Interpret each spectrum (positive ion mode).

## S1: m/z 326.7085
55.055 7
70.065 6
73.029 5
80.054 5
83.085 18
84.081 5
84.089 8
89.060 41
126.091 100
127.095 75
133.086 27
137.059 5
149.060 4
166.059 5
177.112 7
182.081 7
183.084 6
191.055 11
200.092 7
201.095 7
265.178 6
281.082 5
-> Fragments with one fitting formula: 126.091 C7H12NO+, 89.060 C4H9O2+, 83.085 C6H11+, 73.029 C3H5O2+, 70.065 C4H8N+, 55.055 C4H7+. No formula scored well. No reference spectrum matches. Eluted at 10.2 min.

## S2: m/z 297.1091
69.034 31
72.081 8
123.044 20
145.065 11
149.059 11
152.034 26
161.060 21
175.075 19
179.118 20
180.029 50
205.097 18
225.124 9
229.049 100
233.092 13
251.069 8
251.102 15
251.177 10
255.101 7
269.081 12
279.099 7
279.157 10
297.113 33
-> Mass differences fit CH2O2 + H2O to 233.092. Fragments with one fitting formula: 152.034 C7H6NO3+, 123.044 C7H7O2+, 72.081 C4H10N+, 69.034 C4H5O+. No formula scored well. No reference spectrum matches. Eluted at 10.2 min.

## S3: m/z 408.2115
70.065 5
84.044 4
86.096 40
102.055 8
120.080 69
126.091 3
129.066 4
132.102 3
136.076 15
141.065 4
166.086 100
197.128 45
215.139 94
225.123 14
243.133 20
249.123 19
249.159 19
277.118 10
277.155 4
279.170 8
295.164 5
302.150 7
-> [M+H]+ of C20H29N3O6; a weak lead is Glu-Ile-Phe, CCC(C)C(NC(=O)C(N)CCC(=O)O)C(=O)NC(Cc1ccccc1)C(=O)O or something close to it. Likely class: Polypeptides. Confidence 0.53. Eluted at 10.1 min.
Fragment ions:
- 302.150 C16H20N3O3+
- 295.164 C15H23N2O4+
- 279.170 C15H23N2O3+
- 277.155 C15H21N2O3+
- 277.118 C14H17N2O4+
- 249.159 C14H21N2O2+
- 249.123 C13H17N2O3+
- 243.133 C11H19N2O4+
- 225.123 C11H17N2O3+
- 215.139 C10H19N2O3+
- 197.128 C10H17N2O2+
- 166.086 C9H12NO2+
- 141.065 C6H9N2O2+
- 136.076 C8H10NO+
- 120.080 C8H10N+
- 102.055 C4H8NO2+
- 86.096 C5H12N+
- 84.044 C4H6NO+
- 70.065 C4H8N+
Candidates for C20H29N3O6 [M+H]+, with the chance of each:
- 30% Glu-Leu-Phe, CC(C)CC(NC(=O)C(N)CCC(=O)O)C(=O)NC(Cc1ccccc1)C(=O)O
- 28% Glu-Ile-Phe, CCC(C)C(NC(=O)C(N)CCC(=O)O)C(=O)NC(Cc1ccccc1)C(=O)O
- 42% not listed

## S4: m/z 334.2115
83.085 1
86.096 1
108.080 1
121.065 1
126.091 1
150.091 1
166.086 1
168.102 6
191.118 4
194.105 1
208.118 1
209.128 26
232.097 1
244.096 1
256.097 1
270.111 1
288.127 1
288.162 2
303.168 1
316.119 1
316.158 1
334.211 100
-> Tentative formulas, best first: C18H28N3O3+ (66% of fragment height). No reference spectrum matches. Eluted at 10.1 min.

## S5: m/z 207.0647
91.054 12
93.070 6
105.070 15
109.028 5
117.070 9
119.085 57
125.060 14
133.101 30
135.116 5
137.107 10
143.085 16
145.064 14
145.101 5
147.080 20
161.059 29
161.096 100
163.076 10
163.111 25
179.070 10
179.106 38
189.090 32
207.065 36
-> Best ion formula, uncertain: C11H11O4+. Eluted at 10.1 min.

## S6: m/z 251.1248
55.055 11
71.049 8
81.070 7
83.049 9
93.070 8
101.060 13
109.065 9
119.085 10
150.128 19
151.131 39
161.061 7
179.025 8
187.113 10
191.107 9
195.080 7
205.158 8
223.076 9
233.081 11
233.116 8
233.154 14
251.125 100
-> Fragments with one fitting formula: 109.065 C7H9O+, 101.060 C5H9O2+, 93.070 C7H9+, 83.049 C5H7O+, 71.049 C4H7O+, 55.055 C4H7+. No formula scored well. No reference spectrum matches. Eluted at 10.2 min.

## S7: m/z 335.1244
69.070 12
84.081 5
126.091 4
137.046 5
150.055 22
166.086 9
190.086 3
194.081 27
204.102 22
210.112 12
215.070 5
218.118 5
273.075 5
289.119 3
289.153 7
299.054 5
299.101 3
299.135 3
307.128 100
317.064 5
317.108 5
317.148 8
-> Best ion formula, uncertain: C17H15N6O2+. Eluted at 10.1 min.

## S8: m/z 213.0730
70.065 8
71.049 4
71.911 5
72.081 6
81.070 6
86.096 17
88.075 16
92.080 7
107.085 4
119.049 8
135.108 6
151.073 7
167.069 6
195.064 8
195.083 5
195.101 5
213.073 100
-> Fragments with one fitting formula: 81.070 C6H9+, 71.049 C4H7O+, 70.065 C4H8N+. No formula scored well. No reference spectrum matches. Eluted at 10.1 min.

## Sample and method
Organism: Homo sapiens
Sample metadata: material: stool; treatment: omnivore diet; method: LC-MS/MS positive, data-dependent MS2 setting IE2; extract: wet
Title: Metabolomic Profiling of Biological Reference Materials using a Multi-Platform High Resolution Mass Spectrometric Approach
